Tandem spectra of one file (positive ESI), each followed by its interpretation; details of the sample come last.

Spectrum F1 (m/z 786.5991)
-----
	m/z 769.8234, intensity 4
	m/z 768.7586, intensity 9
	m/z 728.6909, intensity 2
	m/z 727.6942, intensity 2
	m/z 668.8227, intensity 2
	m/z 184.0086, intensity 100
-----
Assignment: Ion formula probably C44H85NO8P+. Retention 76.2 min.

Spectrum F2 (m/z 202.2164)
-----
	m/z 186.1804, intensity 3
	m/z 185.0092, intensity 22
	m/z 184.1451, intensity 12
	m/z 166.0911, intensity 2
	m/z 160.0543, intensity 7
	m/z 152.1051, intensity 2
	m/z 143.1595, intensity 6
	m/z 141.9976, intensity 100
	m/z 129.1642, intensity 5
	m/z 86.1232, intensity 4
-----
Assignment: Ion formula probably C12H28NO+. Much of the strong signal is not assigned to this ion. Retention 77.4 min.

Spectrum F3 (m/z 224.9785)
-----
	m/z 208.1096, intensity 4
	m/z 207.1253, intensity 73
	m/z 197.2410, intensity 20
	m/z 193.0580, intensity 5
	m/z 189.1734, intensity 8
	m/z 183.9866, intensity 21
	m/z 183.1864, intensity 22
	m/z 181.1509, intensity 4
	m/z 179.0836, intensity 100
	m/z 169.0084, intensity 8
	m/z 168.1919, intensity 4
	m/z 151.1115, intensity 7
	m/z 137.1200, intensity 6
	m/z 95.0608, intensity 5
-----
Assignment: No confident match or formula. Retention 81.7 min.

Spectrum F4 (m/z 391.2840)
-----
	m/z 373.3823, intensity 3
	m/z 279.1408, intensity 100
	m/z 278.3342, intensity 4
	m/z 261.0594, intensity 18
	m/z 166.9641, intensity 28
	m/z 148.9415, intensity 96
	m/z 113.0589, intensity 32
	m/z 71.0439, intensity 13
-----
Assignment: Likely formula C24H38O4 ([M+H]+, ion C24H39O4+). Much of the strong signal is not assigned to this ion. Retention 86.4 min.

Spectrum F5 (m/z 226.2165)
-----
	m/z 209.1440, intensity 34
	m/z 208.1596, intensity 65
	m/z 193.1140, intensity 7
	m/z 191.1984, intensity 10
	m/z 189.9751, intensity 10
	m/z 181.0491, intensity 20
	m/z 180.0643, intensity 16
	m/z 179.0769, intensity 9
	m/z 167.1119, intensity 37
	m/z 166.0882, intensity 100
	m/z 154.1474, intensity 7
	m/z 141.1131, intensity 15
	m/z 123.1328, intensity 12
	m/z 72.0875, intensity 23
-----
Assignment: The ion is C14H28NO+. A better scan would help confirm this. Much of the strong signal is not assigned to this ion. Retention 88.5 min.

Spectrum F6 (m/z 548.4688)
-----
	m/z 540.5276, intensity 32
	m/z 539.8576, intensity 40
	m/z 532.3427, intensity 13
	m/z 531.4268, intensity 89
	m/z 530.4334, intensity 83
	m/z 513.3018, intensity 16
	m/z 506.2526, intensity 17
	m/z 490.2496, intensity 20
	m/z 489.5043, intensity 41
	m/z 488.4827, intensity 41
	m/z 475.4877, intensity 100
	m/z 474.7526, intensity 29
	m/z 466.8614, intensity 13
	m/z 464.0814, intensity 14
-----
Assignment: Ion formula probably C34H62NO4+. A better scan would help confirm this. Much of the strong signal is not assigned to this ion. Retention 88.7 min.

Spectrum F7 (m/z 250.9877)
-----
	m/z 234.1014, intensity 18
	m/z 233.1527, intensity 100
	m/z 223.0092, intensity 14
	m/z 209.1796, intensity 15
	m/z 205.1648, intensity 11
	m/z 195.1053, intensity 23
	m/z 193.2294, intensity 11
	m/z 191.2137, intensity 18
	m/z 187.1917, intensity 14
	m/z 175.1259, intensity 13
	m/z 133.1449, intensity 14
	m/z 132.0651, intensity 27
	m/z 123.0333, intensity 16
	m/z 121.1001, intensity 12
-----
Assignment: Reads as inorganic or metal-containing ion. A better scan would help confirm this. Retention 90.0 min.

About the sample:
Sample origin: Homo sapiens
Acquired on: LTQ Orbitrap Velos
Material: primary lung fibroblasts
Method: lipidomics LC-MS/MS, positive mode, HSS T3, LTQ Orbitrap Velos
Treatment: icMERS-CoV infection
Time: 48 h
Project: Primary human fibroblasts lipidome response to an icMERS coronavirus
